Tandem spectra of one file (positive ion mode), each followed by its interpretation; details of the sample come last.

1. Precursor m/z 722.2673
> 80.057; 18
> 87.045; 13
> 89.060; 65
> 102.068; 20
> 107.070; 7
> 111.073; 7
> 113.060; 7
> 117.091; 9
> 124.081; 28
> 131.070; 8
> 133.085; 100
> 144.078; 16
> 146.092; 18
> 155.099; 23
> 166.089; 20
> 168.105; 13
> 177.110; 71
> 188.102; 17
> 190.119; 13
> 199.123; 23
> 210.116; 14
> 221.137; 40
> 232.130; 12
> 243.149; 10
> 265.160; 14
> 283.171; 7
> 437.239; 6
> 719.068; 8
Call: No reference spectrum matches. No confident formula. Small ions: 107.070 C4H11O3+, 89.060 C4H9O2+, 87.045 C4H7O2+. Often a marker: 89.060 (polyethylene glycol unit); isomers are possible. RT = 4.4 min

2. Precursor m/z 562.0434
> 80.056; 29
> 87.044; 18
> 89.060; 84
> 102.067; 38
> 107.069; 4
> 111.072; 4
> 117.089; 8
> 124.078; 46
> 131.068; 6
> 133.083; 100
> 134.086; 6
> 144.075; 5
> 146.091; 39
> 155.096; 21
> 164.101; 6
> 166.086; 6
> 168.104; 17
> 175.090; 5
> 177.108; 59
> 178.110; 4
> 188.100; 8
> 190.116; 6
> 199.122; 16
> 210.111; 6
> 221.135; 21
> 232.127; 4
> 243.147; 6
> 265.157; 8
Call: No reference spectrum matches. No confident formula. Small ions: 146.091 C5H12N3O2+, 89.060 C4H9O2+, 87.044 C4H7O2+. Often a marker: 89.060 (polyethylene glycol unit); isomers are possible. RT = 4.4 min

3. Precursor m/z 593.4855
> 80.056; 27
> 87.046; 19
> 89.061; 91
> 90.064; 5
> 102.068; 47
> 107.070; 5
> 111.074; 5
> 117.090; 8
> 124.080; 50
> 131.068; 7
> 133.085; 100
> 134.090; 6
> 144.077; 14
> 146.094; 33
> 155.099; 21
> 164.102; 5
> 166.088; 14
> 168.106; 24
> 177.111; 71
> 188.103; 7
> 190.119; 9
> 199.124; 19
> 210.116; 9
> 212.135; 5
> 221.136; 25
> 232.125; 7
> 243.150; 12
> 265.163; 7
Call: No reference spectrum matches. No confident formula. Small ions: 166.088 C9H12NO2+, 89.061 C4H9O2+. Often a marker: 89.061 (polyethylene glycol unit); isomers are possible. RT = 4.4 min

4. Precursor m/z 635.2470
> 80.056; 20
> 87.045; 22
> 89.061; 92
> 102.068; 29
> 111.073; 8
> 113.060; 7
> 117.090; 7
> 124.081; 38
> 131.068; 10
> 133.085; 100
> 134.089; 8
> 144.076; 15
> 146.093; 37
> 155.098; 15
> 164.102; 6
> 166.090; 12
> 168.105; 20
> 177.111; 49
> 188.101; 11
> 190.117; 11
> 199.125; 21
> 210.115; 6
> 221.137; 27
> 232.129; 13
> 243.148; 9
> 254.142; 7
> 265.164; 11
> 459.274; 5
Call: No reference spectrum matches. No confident formula. Small ions: 144.076 C5H10N3O2+, 89.061 C4H9O2+. Often a marker: 89.061 (polyethylene glycol unit); isomers are possible. RT = 4.4 min

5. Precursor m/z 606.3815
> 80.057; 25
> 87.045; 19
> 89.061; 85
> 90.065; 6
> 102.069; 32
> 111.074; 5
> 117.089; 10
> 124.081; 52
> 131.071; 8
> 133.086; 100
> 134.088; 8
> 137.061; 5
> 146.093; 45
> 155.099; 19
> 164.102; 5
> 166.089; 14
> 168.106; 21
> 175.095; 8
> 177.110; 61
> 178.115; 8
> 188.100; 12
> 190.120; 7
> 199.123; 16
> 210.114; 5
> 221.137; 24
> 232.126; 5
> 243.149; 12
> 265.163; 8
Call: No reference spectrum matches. No confident formula. Small ions: 89.061 C4H9O2+, 87.045 C4H7O2+. Often a marker: 89.061 (polyethylene glycol unit); isomers are possible. RT = 4.4 min

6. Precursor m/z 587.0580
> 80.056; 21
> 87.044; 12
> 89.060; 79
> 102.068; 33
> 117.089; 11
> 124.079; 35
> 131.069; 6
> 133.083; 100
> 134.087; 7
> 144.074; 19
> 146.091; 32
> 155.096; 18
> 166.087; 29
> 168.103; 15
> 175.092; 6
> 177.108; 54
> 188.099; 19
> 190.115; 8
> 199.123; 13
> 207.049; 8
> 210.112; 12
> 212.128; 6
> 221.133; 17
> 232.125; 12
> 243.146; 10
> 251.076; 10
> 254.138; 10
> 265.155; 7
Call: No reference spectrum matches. No confident formula. Small ions: 168.103 C9H14NO2+, 146.091 C5H12N3O2+, 89.060 C4H9O2+, 87.044 C4H7O2+. Often a marker: 89.060 (polyethylene glycol unit); isomers are possible. RT = 4.4 min

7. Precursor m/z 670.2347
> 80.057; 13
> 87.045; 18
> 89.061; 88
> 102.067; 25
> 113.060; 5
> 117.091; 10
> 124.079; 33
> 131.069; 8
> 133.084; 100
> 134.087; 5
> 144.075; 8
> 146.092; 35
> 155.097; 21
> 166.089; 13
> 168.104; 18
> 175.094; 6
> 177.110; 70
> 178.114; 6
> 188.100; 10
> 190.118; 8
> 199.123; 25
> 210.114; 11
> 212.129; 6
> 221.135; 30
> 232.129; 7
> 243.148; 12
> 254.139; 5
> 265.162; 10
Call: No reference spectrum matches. No confident formula. Small ions: 146.092 C5H12N3O2+, 89.061 C4H9O2+, 87.045 C4H7O2+. Often a marker: 89.061 (polyethylene glycol unit); isomers are possible. RT = 4.4 min

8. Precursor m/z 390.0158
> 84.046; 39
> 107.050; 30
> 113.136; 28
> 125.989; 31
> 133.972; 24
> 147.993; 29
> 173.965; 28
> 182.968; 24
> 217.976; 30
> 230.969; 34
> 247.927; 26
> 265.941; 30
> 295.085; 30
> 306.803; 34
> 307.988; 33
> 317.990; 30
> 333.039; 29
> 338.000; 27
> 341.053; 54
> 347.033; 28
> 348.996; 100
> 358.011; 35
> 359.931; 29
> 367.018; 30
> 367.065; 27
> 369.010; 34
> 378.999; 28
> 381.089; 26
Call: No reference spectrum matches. No confident formula. Small ions: 107.050 C7H7O+, 84.046 C4H6NO+. Often a marker: 84.046 (glutamate or glutamine fragment); isomers are possible. RT = 2.8 min

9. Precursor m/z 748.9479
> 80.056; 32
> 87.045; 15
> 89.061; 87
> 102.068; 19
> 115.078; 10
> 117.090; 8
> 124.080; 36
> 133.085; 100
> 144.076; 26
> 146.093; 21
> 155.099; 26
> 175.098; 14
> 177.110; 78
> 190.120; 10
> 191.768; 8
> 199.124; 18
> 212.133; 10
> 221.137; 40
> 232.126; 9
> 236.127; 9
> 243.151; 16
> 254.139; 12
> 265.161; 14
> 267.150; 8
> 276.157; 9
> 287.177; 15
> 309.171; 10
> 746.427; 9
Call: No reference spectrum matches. No confident formula. Small ions: 87.045 C4H7O2+. RT = 4.2 min

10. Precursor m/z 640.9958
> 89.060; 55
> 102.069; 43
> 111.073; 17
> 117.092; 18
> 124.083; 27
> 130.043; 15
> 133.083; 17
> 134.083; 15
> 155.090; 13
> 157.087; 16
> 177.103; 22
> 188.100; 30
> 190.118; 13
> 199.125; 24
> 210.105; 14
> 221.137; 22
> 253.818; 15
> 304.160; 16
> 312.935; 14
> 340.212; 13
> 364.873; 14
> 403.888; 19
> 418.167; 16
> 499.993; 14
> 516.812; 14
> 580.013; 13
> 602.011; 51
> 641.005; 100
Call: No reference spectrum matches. No confident formula. Small ions: 117.092 C6H13O2+, 89.060 C4H9O2+. Often a marker: 89.060 (polyethylene glycol unit); isomers are possible. RT = 4.6 min

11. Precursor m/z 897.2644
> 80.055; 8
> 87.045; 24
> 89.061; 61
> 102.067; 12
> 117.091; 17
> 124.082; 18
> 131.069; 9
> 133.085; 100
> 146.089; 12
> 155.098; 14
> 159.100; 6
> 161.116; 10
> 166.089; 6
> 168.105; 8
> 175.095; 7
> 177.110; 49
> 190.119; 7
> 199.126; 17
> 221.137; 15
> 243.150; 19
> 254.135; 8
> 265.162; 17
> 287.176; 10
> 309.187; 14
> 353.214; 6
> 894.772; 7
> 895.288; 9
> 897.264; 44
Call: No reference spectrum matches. No confident formula. Small ions: 89.061 C4H9O2+, 87.045 C4H7O2+. Often a marker: 89.061 (polyethylene glycol unit); isomers are possible. RT = 4.3 min

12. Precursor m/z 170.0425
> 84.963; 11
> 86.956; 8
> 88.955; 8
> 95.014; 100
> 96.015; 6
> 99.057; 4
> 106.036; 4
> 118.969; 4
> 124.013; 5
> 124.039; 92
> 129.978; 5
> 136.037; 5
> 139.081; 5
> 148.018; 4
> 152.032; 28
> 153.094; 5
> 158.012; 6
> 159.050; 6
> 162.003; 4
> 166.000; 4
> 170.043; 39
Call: Ion C5H9NNaO4+, likely [M+Na]+ of C5H9NO4; structure open. Likely class: Carboxylic acids and derivatives. This ion alone may not settle the call. Confidence 0.86. RT = 0.6 min.
Annotated peaks: 170.043 precursor; 152.032 C5H7NNaO3+; 95.014 C5H3O2+

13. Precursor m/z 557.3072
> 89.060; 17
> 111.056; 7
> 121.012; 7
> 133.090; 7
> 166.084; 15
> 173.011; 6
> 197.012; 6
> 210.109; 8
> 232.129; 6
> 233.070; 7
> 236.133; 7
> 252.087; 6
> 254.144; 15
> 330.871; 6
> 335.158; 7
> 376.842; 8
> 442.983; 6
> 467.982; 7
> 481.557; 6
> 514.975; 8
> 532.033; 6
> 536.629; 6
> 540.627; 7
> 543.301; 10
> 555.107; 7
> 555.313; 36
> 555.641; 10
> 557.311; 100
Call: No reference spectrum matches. No confident formula. Small ions: 111.056 C5H7N2O+, 89.060 C4H9O2+. Often a marker: 89.060 (polyethylene glycol unit); isomers are possible. RT = 3.7 min

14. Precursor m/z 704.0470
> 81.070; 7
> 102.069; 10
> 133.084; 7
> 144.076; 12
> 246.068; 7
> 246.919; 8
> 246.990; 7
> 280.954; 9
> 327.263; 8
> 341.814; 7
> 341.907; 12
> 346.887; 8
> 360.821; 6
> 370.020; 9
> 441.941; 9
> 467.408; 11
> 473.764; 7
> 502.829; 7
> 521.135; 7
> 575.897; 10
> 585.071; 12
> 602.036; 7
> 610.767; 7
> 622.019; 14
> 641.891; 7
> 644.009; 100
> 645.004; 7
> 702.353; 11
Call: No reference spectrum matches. No confident formula. Small ions: 144.076 C5H10N3O2+, 81.070 C6H9+. RT = 5.1 min

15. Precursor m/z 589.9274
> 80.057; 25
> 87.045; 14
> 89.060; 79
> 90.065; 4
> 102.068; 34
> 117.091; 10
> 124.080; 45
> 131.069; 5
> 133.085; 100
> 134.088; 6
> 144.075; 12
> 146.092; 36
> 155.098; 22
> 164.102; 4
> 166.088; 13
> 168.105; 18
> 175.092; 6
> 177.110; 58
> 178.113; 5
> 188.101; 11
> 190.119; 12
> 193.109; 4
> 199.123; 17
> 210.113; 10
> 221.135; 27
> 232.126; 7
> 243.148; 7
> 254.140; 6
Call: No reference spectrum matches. No confident formula. Small ions: 89.060 C4H9O2+, 87.045 C4H7O2+. Often a marker: 89.060 (polyethylene glycol unit); isomers are possible. RT = 4.4 min

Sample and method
Organism: Homo sapiens
MS platform: impact
Preparation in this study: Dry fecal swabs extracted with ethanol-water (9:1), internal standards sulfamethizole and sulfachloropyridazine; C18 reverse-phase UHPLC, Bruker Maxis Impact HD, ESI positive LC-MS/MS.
Time: day 24
Extract: ethanol-water (9:1)
Clinical group: healthy
Method: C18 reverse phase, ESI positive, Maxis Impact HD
Material: feces
Study: Malawi Legume Study
MassIVE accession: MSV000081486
